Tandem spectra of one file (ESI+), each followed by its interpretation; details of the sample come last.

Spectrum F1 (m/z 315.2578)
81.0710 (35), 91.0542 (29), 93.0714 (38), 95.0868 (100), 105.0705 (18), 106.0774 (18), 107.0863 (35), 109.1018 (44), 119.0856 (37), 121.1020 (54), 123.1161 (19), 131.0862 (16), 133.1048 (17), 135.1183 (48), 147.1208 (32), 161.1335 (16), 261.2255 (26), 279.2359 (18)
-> Mass differences fit 2 H2O to 279.2359, 3 H2O to 261.2255. Fragments with one fitting formula: 109.1018 C8H13+, 105.0705 C8H9+, 91.0542 C7H7+. Possible markers: 91.0542 (benzyl or tropylium). Elutes at 340 s.

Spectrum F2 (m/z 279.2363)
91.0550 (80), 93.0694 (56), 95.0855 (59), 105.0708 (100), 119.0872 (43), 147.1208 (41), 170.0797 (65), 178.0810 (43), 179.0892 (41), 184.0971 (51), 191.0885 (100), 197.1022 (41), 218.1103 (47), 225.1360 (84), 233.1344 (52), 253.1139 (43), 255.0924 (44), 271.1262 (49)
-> No annotation. Elutes at 340 s.

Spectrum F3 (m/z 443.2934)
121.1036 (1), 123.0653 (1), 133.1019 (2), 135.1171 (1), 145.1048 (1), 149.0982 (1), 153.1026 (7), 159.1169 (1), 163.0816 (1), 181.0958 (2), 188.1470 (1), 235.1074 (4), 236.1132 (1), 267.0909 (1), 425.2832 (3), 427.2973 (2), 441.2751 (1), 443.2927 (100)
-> Mass differences fit H2O to 425.2832. Fragments with one fitting formula: 159.1169 C12H15+, 153.1026 C8H13N2O+, 135.1171 C10H15+. Elutes at 341 s.

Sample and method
Organism: Mus musculus
MS platform: maXis
Study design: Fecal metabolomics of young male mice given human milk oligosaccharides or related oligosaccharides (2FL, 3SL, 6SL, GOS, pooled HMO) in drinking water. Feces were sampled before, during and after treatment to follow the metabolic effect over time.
Material: feces
Treatment: drinking water only (control)
Time: d2 before treamtent
Treatment stage: Pre-treatment
Method: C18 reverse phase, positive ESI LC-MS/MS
Keywords: Metabolomics
Accession: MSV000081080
